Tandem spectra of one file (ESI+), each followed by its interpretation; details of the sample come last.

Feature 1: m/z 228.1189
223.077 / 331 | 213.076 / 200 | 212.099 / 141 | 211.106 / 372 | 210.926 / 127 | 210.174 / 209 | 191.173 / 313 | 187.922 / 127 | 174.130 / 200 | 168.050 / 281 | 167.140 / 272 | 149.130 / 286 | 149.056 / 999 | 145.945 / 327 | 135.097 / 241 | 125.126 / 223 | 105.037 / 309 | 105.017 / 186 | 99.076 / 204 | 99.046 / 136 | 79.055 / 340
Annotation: Neutral losses: C5H7NO3 to 99.076. By mass alone: 105.017 C3H5O4+, 79.055 C6H7+. Retention time: 67 s.

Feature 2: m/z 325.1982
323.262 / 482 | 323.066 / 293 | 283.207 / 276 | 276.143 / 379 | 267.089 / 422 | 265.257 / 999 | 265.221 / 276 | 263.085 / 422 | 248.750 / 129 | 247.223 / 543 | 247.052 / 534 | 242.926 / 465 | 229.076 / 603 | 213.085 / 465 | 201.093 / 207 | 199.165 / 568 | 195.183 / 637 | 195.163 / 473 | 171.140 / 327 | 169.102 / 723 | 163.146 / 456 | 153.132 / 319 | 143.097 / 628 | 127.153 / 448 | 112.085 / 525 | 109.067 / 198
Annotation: Neutral losses: C6H10O5 to 163.146. By mass alone: 109.067 C7H9O+. Retention time: 179 s.

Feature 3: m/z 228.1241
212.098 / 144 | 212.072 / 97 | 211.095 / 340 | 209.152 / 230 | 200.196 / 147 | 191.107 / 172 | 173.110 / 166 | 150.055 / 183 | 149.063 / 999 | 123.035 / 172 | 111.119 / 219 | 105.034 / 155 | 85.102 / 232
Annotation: Ion formula probably C11H18NO4+. Another ion of the same compound would help confirm this. Some main peaks are unassigned, so the spectrum may be mixed. Retention time: 229 s.

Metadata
Acquired on: maXis
Method: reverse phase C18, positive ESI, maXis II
Run type: blank
Project: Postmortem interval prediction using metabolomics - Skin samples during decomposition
